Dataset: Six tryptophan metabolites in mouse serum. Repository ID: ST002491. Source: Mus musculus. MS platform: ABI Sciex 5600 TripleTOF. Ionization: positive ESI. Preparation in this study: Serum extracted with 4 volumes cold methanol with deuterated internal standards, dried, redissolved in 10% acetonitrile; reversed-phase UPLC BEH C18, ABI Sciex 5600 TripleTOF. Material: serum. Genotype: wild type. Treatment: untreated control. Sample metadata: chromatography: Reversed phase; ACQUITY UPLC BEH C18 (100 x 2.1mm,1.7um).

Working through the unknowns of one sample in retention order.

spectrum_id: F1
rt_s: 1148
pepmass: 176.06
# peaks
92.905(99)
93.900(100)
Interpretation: Reads as inorganic or metal-containing ion. A better scan would help confirm this. Estimated probability 0.78.

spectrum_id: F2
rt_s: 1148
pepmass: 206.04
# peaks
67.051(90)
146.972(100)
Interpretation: Reads as inorganic or metal-containing ion. A better scan would help confirm this. Estimated probability 0.78.

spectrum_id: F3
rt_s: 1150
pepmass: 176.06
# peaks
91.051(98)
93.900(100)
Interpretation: Reads as inorganic or metal-containing ion. A better scan would help confirm this. Estimated probability 0.78.

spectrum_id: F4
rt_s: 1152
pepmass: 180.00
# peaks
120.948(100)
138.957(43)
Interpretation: Reads as inorganic or metal-containing ion. A better scan would help confirm this. Estimated probability 0.78.

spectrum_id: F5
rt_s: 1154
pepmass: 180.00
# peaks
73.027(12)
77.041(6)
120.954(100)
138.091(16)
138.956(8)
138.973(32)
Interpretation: Reads as inorganic or metal-containing ion. A better scan would help confirm this. Estimated probability 0.78.

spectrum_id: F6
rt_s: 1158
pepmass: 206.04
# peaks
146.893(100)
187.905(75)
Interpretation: Reads as inorganic or metal-containing ion. A better scan would help confirm this. Estimated probability 0.78.

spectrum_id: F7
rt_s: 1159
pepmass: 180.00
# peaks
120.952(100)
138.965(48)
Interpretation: Reads as inorganic or metal-containing ion. A better scan would help confirm this. Estimated probability 0.78.

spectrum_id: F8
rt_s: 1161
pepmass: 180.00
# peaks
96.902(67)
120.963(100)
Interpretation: Reads as inorganic or metal-containing ion. A better scan would help confirm this. Estimated probability 0.78.

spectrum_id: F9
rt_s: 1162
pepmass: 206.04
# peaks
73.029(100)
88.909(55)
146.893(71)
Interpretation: Reads as inorganic or metal-containing ion. A better scan would help confirm this. Estimated probability 0.78.

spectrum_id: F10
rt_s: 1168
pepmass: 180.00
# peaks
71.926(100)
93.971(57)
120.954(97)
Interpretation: Reads as inorganic or metal-containing ion. A better scan would help confirm this. Estimated probability 0.78.

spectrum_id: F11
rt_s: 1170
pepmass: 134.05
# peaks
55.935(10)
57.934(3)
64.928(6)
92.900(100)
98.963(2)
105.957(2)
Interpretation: Reads as inorganic or metal-containing ion. Estimated probability 0.80.

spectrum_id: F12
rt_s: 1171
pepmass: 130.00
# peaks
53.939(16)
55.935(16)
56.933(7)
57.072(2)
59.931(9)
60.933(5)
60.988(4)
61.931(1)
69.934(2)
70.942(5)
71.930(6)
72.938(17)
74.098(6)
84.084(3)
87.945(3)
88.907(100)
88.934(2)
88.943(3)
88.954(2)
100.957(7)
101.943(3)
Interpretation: Reads as inorganic or metal-containing ion. Estimated probability 0.80.

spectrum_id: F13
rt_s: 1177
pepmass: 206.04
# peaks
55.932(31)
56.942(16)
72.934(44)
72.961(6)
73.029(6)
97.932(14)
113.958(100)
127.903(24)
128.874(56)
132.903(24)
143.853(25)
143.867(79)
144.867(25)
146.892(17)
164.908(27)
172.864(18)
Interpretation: Reads as inorganic or metal-containing ion. A better scan would help confirm this. Estimated probability 0.78.

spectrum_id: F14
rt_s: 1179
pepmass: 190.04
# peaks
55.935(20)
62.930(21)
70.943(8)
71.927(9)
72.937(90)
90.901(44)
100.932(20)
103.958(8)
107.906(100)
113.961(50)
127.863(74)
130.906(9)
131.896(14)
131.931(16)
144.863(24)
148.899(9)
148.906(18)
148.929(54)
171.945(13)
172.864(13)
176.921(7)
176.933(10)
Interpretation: Reads as inorganic or metal-containing ion. Estimated probability 0.80.

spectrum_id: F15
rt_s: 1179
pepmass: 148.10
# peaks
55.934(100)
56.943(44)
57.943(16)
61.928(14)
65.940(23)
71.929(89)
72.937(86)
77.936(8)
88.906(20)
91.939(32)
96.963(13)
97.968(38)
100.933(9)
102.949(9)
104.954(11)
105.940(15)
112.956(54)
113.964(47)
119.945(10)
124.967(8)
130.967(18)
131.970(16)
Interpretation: Reads as inorganic or metal-containing ion. Estimated probability 0.80.

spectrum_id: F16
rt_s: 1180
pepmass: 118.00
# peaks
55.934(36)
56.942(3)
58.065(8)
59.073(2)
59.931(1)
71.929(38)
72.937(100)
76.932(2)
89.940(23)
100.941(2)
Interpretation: Reads as inorganic or metal-containing ion. Estimated probability 0.80.

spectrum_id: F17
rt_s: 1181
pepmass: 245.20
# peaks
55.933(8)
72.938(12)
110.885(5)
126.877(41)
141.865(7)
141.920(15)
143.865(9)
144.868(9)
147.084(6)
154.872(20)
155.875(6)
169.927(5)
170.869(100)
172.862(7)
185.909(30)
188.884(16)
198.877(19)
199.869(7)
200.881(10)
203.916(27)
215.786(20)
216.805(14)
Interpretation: Reads as inorganic or metal-containing ion. Estimated probability 0.80.

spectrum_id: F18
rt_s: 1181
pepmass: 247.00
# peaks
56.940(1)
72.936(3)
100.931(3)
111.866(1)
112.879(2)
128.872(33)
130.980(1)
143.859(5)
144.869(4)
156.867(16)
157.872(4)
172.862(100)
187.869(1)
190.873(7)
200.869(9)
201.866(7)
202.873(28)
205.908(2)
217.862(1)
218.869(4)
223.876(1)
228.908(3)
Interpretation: Reads as inorganic or metal-containing ion. Estimated probability 0.80.

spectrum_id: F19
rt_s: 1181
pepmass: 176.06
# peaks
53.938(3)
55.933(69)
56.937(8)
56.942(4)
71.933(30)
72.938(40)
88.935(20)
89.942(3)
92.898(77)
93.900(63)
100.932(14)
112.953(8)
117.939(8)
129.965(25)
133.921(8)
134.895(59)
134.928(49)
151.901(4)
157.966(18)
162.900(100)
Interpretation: Reads as inorganic or metal-containing ion. Estimated probability 0.80.

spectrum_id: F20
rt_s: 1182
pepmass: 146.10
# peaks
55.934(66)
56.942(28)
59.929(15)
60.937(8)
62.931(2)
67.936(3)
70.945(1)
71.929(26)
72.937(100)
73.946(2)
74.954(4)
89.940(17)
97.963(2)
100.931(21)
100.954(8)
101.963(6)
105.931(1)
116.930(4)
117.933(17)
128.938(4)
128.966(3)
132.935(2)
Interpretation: Reads as inorganic or metal-containing ion. Estimated probability 0.80.

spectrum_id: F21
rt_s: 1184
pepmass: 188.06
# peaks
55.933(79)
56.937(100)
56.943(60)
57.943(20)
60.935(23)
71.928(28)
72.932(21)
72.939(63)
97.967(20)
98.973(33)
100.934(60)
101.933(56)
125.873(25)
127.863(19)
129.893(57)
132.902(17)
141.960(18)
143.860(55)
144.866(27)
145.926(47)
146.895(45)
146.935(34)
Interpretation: Reads as inorganic or metal-containing ion. Estimated probability 0.80.

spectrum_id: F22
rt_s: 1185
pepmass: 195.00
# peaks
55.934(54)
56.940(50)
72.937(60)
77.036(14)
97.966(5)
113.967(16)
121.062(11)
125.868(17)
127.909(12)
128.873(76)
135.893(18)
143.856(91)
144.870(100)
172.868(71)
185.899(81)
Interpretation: Reads as inorganic or metal-containing ion. Estimated probability 0.80.
